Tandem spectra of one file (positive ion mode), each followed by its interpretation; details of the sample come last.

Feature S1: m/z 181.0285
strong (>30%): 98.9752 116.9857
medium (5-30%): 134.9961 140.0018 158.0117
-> Probably not a sample metabolite as such: calcium adduct ion, CaC6H9N2O2+. Confidence 0.89. tR 2.8 min.

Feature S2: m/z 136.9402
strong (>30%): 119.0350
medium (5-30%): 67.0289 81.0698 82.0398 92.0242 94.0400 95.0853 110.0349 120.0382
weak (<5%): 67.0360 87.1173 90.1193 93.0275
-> No formula scored well. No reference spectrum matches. tR 3.0 min.

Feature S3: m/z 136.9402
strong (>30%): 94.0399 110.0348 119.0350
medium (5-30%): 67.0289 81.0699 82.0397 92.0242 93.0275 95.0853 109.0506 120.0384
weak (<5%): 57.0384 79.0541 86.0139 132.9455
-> No formula scored well. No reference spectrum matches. tR 3.1 min.

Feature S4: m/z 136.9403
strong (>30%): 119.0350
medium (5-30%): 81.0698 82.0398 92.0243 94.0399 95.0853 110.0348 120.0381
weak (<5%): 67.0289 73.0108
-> No formula scored well. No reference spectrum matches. tR 2.7 min.

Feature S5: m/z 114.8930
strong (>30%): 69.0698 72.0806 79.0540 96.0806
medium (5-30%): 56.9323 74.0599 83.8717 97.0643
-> No formula scored well. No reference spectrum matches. tR 3.0 min.

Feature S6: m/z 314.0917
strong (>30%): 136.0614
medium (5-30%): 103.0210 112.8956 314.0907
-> Candidate ion formulas, none certain: C11H16N5O4S+ (score 0.78, explains 49%). If right, neutral C11H15N5O4S, [M+H]+. Under C11H16N5O4S+: main product ions: 136.0614 C5H6N5+, 103.0210 C4H7OS+. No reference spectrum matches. tR 2.8 min.

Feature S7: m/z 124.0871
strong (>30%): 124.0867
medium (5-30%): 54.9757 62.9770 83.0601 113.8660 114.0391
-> The ion is C6H10N3+. tR 2.7 min.

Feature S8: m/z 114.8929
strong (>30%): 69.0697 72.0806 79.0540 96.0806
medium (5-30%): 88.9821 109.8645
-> No formula scored well. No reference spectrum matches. tR 3.1 min.

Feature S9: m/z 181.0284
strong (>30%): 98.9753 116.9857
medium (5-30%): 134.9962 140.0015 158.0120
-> Probably not a sample metabolite as such: calcium adduct ion, CaC6H9N2O2+. Confidence 0.89. tR 3.1 min.

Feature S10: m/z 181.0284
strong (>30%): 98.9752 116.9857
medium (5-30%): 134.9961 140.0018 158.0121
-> Probably not a sample metabolite as such: calcium adduct ion, CaC6H9N2O2+. Confidence 0.89. tR 3.0 min.

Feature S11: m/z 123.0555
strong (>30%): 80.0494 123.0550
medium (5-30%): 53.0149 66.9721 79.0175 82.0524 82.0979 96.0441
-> Tentatively Nicotinamide, NC(=O)c1cccnc1 (C6H6N2O, [M+H]+). Confidence 0.61. tR 2.7 min.
Ranked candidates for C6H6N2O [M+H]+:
- 61% Nicotinamide, NC(=O)c1cccnc1
- 30% Isonicotinamide, NC(=O)c1ccncc1
- 9% other
Annotated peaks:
- 123.0550: C6H7N2O+ precursor
- 96.0441: C5H6NO+ loss of HCN
- 80.0494: C5H6N+ loss of HNCO
- 79.0175: C5H3O+ loss of CH4N2

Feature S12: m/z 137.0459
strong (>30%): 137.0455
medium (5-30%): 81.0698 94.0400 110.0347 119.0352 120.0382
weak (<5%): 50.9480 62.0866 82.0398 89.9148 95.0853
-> Tentatively Hypoxanthine, Oc1ncnc2nc[nH]c12 (C5H4N4O, [M+H]+). Confidence 0.67. tR 2.9 min.
Ranked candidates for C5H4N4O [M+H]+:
- 67% Hypoxanthine, Oc1ncnc2nc[nH]c12
- 7% Allopurinol, Oc1ncnc2n[nH]cc12
- 26% other
Annotated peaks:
- 137.0455: C5H5N4O+ precursor
- 119.0352: C5H3N4+ loss of H2O
- 110.0347: C4H4N3O+ loss of HCN
- 94.0400: C4H4N3+ loss of HNCO
- 82.0398: C3H4N3+ loss of C2HNO

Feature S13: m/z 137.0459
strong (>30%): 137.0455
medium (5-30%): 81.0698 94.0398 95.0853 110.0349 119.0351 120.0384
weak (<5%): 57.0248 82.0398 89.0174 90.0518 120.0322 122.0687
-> Tentatively Hypoxanthine, Oc1ncnc2nc[nH]c12 (C5H4N4O, [M+H]+). Class: Imidazopyrimidines. Confidence 0.66. tR 2.9 min.
Ranked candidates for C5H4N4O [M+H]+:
- 66% Hypoxanthine, Oc1ncnc2nc[nH]c12
- 7% Allopurinol, Oc1ncnc2n[nH]cc12
- 27% other
Annotated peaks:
- 137.0455: C5H5N4O+ precursor
- 119.0351: C5H3N4+ loss of H2O
- 110.0349: C4H4N3O+ loss of HCN
- 94.0398: C4H4N3+ loss of HNCO
- 82.0398: C3H4N3+ loss of C2HNO

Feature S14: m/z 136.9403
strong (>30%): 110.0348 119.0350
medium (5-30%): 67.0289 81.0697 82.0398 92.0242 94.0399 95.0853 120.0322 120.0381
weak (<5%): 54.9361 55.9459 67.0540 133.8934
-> No formula scored well. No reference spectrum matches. tR 2.6 min.

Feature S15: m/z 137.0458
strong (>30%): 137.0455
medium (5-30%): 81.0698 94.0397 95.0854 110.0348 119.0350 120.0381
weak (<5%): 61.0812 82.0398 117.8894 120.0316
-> Tentatively Hypoxanthine, Oc1ncnc2nc[nH]c12 (C5H4N4O, [M+H]+). Class: Imidazopyrimidines. Confidence 0.66. tR 3.1 min.
Ranked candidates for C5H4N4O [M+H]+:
- 66% Hypoxanthine, Oc1ncnc2nc[nH]c12
- 7% Allopurinol, Oc1ncnc2n[nH]cc12
- 27% other
Annotated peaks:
- 137.0455: C5H5N4O+ precursor
- 119.0350: C5H3N4+ loss of H2O
- 110.0348: C4H4N3O+ loss of HCN
- 94.0397: C4H4N3+ loss of HNCO
- 82.0398: C3H4N3+ loss of C2HNO

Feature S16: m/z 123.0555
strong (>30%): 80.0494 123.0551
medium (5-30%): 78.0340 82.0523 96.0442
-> Tentatively Nicotinamide, NC(=O)c1cccnc1 (C6H6N2O, [M+H]+). Class: Pyridines and derivatives. Confidence 0.59. tR 2.6 min.
Ranked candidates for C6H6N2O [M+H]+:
- 59% Nicotinamide, NC(=O)c1cccnc1
- 23% Isonicotinamide, NC(=O)c1ccncc1
- 18% other
Annotated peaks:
- 123.0551: C6H7N2O+ precursor
- 96.0442: C5H6NO+ loss of HCN
- 80.0494: C5H6N+ loss of HNCO
- 78.0340: C5H4N+ loss of CH3NO

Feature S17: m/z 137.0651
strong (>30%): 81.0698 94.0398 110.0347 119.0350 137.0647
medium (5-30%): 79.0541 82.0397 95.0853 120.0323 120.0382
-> The ion is C5H6N5+. What was isolated is the M+1 isotope of that ion. tR 3.1 min.

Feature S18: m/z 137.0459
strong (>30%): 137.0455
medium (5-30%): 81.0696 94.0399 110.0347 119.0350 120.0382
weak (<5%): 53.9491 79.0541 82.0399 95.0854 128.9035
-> Tentatively Hypoxanthine, Oc1ncnc2nc[nH]c12 (C5H4N4O, [M+H]+). Class: Imidazopyrimidines. Confidence 0.66. tR 2.8 min.
Ranked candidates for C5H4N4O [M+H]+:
- 66% Hypoxanthine, Oc1ncnc2nc[nH]c12
- 7% Allopurinol, Oc1ncnc2n[nH]cc12
- 27% other
Annotated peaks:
- 137.0455: C5H5N4O+ precursor
- 119.0350: C5H3N4+ loss of H2O
- 110.0347: C4H4N3O+ loss of HCN
- 94.0399: C4H4N3+ loss of HNCO
- 82.0399: C3H4N3+ loss of C2HNO

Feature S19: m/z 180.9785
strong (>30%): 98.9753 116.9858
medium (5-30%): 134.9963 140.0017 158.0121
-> Reads as inorganic or metal-containing ion. Confidence 0.80. tR 3.1 min.

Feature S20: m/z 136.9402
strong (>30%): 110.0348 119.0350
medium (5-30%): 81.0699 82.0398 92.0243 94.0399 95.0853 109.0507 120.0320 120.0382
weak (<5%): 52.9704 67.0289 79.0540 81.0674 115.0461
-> No formula scored well. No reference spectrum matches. tR 2.9 min.

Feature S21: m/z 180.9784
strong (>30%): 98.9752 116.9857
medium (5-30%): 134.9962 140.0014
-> Reads as inorganic or metal-containing ion. Confidence 0.80. tR 3.0 min.

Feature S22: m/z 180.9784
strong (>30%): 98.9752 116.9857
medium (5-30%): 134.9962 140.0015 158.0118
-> Reads as inorganic or metal-containing ion. Confidence 0.80. tR 2.8 min.

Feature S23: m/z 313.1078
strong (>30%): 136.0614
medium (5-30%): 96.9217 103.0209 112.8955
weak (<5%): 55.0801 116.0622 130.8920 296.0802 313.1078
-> By mass alone: 136.0614 C5H6N5+. Often a marker: 136.0614 (protonated adenine); isomers are possible. Candidate ion formulas, none certain: C11H17N6O3S+ (score 0.09, explains 64%). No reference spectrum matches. tR 2.8 min.

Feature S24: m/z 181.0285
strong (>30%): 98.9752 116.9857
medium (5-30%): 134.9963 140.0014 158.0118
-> Probably not a sample metabolite as such: calcium adduct ion, CaC6H9N2O2+. Confidence 0.89. tR 2.7 min.

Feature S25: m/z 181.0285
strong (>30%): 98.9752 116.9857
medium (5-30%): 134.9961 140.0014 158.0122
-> Probably not a sample metabolite as such: calcium adduct ion, CaC6H9N2O2+. Confidence 0.89. tR 2.9 min.

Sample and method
Instrument: Thermo Fusion
Run type: standard
Method: positive ion mode
Material: metabolite standards
Project: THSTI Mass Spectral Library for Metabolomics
Tags: metabolomics, standards
